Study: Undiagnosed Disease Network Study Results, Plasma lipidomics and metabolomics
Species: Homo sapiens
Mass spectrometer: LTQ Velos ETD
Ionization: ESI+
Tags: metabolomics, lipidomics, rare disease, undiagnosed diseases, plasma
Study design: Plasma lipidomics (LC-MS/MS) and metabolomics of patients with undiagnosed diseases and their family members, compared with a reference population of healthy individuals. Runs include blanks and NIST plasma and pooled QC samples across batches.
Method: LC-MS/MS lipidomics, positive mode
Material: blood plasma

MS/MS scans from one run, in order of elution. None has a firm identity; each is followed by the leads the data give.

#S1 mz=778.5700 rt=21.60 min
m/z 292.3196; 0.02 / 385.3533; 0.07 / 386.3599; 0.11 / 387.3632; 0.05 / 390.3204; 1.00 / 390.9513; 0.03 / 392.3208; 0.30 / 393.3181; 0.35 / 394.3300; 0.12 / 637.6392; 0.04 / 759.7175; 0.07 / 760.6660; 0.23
Composition C45H81NO7P+; not identified further. This scan alone may not settle the call.

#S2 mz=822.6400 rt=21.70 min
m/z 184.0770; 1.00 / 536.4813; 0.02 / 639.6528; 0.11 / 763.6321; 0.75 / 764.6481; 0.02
Best ion formula, uncertain: C48H89NO7P+. This scan alone may not settle the call.

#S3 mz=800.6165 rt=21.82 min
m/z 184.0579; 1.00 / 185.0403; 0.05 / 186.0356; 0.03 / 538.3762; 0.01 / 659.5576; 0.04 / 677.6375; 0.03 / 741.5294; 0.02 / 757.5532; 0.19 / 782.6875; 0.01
Best ion formula, uncertain: C45H87NO8P+.

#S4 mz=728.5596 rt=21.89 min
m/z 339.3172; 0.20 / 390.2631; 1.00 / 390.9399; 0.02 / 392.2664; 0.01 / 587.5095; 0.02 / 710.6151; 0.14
Best ion formula, uncertain: C41H79NO7P+.

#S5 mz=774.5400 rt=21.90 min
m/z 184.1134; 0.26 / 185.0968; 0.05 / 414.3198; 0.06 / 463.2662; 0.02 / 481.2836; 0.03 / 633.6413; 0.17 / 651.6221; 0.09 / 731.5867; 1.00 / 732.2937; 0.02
Best ion formula, uncertain: C45H77NO7P+. This scan alone may not settle the call. Much of the strong signal is not assigned to this ion.

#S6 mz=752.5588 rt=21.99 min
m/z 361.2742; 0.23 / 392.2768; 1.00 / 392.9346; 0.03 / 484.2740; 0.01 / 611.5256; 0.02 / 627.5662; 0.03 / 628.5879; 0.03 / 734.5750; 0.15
Best ion formula, uncertain: C43H79NO7P+.

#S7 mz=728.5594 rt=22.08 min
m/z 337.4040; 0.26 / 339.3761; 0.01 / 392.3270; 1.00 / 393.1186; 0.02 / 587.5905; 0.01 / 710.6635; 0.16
Ion C41H79NO7P+, likely [M+H-H2O]+ of C41H80NO8P; structure open. Likely class: Glycerophospholipids.

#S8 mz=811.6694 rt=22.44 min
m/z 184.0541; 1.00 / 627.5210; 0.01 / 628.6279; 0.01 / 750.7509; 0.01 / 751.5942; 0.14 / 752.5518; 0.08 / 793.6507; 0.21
Best ion formula, uncertain: C47H92N2O6P+. This scan alone may not settle the call. Much of the strong signal is not assigned to this ion.
